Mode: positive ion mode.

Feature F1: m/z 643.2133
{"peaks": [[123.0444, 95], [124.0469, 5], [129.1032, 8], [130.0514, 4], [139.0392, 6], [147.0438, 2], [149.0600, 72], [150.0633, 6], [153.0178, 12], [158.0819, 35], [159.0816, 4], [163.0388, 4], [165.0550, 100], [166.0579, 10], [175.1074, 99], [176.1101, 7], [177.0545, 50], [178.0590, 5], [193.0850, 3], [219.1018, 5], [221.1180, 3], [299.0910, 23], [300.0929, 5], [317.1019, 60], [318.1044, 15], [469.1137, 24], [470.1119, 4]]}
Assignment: Small ions: 158.0819 C7H12NO3+, 139.0392 C7H7O3+, 123.0444 C7H7O2+. Tentative formulas, best first: C31H35N2O13+ (score 0.27, explains 89%). tR 4.2 min.

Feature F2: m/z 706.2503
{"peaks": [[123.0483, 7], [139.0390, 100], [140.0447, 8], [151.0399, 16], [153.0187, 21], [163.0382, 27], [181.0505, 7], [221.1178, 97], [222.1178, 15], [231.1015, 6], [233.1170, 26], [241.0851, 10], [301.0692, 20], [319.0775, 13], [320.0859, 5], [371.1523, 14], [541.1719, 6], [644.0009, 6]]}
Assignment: Tentative formulas, best first: C35H40ClF3N3O7+ (score 0.84, explains 97%). The first would be C35H39ClF3N3O7 as [M+H]+. Under C35H40ClF3N3O7+: peaks explained: 301.0692 C14H12F3O4+, 233.1170 C14H17O3+, 231.1015 C14H15O3+, 139.0390 C7H7O3+. tR 4.7 min.

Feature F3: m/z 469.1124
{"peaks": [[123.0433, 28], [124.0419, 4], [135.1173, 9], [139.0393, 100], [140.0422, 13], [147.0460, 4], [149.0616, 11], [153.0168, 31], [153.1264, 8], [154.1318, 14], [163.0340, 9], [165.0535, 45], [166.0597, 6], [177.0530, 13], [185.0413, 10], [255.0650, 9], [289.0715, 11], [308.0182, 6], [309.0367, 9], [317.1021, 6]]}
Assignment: Small ions: 139.0393 C7H7O3+, 135.1173 C10H15+. tR 3.9 min.

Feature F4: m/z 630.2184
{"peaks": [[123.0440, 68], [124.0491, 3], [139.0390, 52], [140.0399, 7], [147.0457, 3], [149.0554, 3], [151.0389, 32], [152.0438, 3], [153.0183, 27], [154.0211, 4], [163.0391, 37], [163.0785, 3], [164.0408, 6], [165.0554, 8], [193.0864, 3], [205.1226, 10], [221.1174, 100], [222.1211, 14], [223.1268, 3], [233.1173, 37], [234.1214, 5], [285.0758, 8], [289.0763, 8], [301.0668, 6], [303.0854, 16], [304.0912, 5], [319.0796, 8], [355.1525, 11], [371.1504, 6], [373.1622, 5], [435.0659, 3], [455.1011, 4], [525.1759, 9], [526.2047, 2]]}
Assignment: Ion formula probably C31H36NO13+. Confidence 0.66. tR 4.4 min.
Fragment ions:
- 525.1759 C28H29O10+
- 371.1504 C21H23O6+
- 289.0763 C8H17O11+
- 285.0758 C16H13O5+
- 233.1173 C14H17O3+
- 221.1174 C13H17O3+
- 205.1226 C13H17O2+
- 165.0554 C9H9O3+
- 163.0391 C9H7O3+
- 153.0183 C7H5O4+
- 151.0389 C8H7O3+
- 139.0390 C7H7O3+
- 123.0440 C7H7O2+

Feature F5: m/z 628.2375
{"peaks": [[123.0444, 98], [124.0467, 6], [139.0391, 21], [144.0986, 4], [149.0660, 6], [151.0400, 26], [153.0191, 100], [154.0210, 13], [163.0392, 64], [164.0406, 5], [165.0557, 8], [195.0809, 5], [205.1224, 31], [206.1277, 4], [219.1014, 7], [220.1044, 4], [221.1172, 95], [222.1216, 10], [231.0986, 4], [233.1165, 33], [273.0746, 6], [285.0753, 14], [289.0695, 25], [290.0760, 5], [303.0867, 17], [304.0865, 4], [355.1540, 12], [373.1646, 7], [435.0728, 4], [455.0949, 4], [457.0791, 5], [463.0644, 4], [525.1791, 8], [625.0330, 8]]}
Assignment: C32H38NO12+; most likely C32H34O12 as [M+NH4]+. No structure assigned. Confidence 0.75. tR 4.0 min.
Fragment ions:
- 373.1646 C21H25O6+
- 355.1540 C21H23O5+
- 303.0867 C16H15O6+
- 285.0753 C16H13O5+
- 233.1165 C14H17O3+
- 221.1172 C13H17O3+
- 219.1014 C13H15O3+
- 205.1224 C13H17O2+
- 195.0809 C14H11O+
- 165.0557 C9H9O3+
- 163.0392 C9H7O3+
- 153.0191 C7H5O4+
- 151.0400 C8H7O3+
- 139.0391 C7H7O3+
- 123.0444 C7H7O2+

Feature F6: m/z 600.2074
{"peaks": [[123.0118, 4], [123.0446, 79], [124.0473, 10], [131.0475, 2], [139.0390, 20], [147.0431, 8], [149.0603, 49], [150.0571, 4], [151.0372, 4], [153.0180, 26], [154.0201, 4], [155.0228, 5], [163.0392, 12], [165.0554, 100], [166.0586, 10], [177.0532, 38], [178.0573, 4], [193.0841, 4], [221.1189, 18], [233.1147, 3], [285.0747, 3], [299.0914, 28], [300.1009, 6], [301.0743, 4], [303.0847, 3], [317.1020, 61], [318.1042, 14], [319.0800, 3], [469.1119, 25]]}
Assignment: Small ions: 139.0390 C7H7O3+, 123.0446 C7H7O2+. tR 4.1 min.

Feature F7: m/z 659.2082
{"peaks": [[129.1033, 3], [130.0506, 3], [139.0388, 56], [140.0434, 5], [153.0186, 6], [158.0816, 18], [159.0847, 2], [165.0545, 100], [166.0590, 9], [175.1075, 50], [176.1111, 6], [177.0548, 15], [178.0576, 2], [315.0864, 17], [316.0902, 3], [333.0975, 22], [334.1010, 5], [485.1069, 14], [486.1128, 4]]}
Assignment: Ion formula probably C31H35N2O14+. Confidence 0.74. tR 3.8 min.
Fragment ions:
- 485.1069 C24H21O11+
- 333.0975 C17H17O7+
- 315.0864 C17H15O6+
- 177.0548 C10H9O3+
- 175.1075 C7H15N2O3+
- 165.0545 C9H9O3+
- 158.0816 C7H12NO3+
- 153.0186 C7H5O4+
- 139.0388 C7H7O3+

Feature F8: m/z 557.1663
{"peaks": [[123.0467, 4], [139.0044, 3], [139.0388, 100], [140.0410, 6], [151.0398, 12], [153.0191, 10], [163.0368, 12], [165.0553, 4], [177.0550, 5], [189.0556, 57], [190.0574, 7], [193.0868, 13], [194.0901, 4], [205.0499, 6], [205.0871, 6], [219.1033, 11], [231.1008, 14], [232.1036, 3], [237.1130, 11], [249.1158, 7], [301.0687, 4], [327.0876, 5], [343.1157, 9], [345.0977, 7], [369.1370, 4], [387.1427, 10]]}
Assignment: C28H29O12+; most likely C28H28O12 as [M+H]+. No structure assigned. Confidence 0.86. tR 4.8 min.
Fragment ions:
- 345.0977 C18H17O7+
- 327.0876 C18H15O6+
- 237.1130 C13H17O4+
- 205.0871 C12H13O3+
- 205.0499 C11H9O4+
- 193.0868 C11H13O3+
- 189.0556 C11H9O3+
- 177.0550 C10H9O3+
- 153.0191 C7H5O4+
- 151.0398 C8H7O3+
- 139.0388 C7H7O3+

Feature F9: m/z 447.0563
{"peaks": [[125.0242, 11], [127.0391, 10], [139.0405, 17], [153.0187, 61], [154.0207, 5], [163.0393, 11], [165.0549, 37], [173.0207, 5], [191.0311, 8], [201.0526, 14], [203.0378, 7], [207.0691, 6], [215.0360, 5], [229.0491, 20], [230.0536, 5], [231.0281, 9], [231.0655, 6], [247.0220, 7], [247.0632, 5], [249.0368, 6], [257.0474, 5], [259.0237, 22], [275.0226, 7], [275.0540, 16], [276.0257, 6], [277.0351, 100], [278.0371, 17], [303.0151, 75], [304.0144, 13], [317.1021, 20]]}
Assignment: Ion formula probably C20H15O12+. Class: Tannins. Confidence 0.86. tR 3.6 min.
Fragment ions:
- 277.0351 C13H9O7+
- 259.0237 C13H7O6+
- 231.0655 C13H11O4+
- 229.0491 C13H9O4+
- 165.0549 C9H9O3+
- 163.0393 C9H7O3+
- 153.0187 C7H5O4+
- 127.0391 C6H7O3+
- 125.0242 C6H5O3+

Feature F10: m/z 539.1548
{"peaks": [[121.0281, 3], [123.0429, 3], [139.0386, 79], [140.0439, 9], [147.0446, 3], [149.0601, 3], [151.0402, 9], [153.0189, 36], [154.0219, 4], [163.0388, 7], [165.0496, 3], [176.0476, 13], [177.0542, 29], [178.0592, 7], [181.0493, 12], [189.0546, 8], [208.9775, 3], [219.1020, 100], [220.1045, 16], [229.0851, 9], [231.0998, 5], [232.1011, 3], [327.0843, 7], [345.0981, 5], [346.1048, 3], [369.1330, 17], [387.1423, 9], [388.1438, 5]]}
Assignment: Ion formula probably C28H27O11+. This ion alone may not settle the call. Confidence 0.84. tR 4.4 min.
Fragment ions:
- 369.1330 C21H21O6+
- 345.0981 C18H17O7+
- 219.1020 C13H15O3+
- 189.0546 C11H9O3+
- 181.0493 C9H9O4+
- 177.0542 C10H9O3+
- 176.0476 C10H8O3+•
- 163.0388 C9H7O3+
- 153.0189 C7H5O4+
- 139.0386 C7H7O3+

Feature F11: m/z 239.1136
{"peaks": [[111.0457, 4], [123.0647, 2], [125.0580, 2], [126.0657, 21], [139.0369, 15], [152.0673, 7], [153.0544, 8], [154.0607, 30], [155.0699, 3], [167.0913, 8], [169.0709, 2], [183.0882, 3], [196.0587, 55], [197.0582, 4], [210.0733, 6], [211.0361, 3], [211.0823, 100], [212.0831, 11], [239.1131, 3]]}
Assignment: Tentatively 8-Ethoxycaffeine, CCOc1nc2c(c(=O)n(C)c(=O)n2C)n1C (C10H14N4O3, [M+H]+). Confidence 0.69. tR 4.3 min.
Fragment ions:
- 239.1131 precursor
- 211.0823 C8H11N4O3+ (loss of C2H4)
- 196.0587 C7H8N4O3+•
- 154.0607 C6H8N3O2+ (loss of C4H7NO)
- 153.0544 C8H9O3+ (loss of C2H6N4)
- 139.0369 C5H5N3O2+•
- 126.0657 C5H8N3O+
Possible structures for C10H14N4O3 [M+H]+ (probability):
- 8-Ethoxycaffeine, CCOc1nc2c(c(=O)n(C)c(=O)n2C)n1C (0.69)
- something else (0.31)

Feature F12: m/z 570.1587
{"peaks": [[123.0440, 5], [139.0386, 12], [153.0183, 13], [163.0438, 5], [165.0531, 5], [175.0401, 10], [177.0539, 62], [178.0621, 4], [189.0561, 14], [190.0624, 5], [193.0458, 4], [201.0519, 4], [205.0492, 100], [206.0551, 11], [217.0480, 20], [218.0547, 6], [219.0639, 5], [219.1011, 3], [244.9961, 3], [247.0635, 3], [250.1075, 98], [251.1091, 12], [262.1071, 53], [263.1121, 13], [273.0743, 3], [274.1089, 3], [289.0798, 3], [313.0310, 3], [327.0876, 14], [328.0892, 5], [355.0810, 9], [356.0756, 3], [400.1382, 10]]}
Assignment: Likely Purines V-VIII gallate, CCN1C(=O)CCC1c1c(O)cc(O)c2c1OC(c1cc(O)c(O)c(O)c1)C(OC(=O)c1cc(O)c(O)c(O)c1)C2 (C28H27NO12, [M+H]+). Confidence 0.83. tR 4.2 min.
Fragment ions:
- 400.1382 C21H22NO7+
- 355.0810 C19H15O7+
- 327.0876 C18H15O6+
- 262.1071 C14H16NO4+
- 250.1075 C13H16NO4+
- 205.0492 C11H9O4+
- 177.0539 C10H9O3+
- 175.0401 C10H7O3+
- 153.0183 C7H5O4+ from *C(=O)c1cc(O)c(O)c(O)c1
- 139.0386 C7H7O3+
- 123.0440 C7H7O2+
Possible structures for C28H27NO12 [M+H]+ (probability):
- Purines V-VIII gallate, CCN1C(=O)CCC1c1c(O)cc(O)c2c1OC(c1cc(O)c(O)c(O)c1)C(OC(=O)c1cc(O)c(O)c(O)c1)C2 (0.83)
- something else (0.17)

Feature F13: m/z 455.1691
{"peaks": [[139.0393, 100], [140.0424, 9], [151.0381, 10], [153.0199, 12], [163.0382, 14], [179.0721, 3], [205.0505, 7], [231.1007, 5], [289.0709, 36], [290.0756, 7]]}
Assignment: Ion formula probably C25H27O8+. Confidence 0.76. tR 4.4 min.
Fragment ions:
- 289.0709 C15H13O6+
- 205.0505 C11H9O4+
- 163.0382 C9H7O3+
- 139.0393 C7H7O3+

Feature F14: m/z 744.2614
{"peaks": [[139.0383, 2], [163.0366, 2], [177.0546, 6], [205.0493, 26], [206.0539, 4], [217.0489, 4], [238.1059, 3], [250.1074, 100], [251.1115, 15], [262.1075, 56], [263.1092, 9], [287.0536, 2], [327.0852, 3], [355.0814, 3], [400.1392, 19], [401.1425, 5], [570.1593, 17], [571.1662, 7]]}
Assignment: Tentative formulas, best first: C35H42N3O15+ (score 0.11, explains 93%). tR 3.4 min.

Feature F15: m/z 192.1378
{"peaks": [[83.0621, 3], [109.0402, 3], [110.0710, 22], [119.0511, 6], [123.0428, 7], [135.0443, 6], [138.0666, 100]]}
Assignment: Ion formula probably C12H18NO+. Much of the strong signal is not assigned to this ion. tR 5.3 min.

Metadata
Source given for the study: food metagenome
Mass spectrometer: maXis
Study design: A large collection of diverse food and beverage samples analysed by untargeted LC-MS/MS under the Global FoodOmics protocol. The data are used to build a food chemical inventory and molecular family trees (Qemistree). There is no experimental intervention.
Material: Silver Needles
Method: dilution 5x
Project: GFOP - subsets - Qemistree
